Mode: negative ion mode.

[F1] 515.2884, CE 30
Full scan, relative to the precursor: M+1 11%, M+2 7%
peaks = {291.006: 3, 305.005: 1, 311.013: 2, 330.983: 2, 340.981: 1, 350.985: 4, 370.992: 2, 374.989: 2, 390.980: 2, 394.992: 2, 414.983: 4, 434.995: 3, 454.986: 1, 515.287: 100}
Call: Best ion formula, uncertain: C26H44NO7S-. The selected precursor is its M+1 isotope peak. Retention time: 14.2 min.

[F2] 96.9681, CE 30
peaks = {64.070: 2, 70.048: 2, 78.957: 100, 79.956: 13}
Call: Likely inorganic or metal-containing ion. Retention time: 21.3 min.

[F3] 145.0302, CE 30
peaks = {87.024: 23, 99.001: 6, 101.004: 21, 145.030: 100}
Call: Best ion formula, uncertain: C2H5N6S-. Retention time: 23.3 min.

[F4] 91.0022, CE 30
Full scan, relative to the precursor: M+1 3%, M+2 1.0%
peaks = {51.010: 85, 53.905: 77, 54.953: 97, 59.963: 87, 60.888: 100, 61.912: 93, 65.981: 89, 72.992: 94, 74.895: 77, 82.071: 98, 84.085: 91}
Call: Likely inorganic or metal-containing ion. Retention time: 27.7 min.

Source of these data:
Sample origin: Homo sapiens
Acquired on: Agilent 6545 QTOF
Preparation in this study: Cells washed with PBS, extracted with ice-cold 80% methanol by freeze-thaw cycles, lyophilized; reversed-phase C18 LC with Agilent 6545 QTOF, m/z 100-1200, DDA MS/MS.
Run details: strain: MDA-MB-231; material: breast cancer cells; extract: 80% methanol; genotype: KDM2B knockdown (shKDM2B); chromatography: Reversed phase; Agilent InfityLab Poroshell 120 SB-C18 (100 x 2.1mm, 2.7um)
Study: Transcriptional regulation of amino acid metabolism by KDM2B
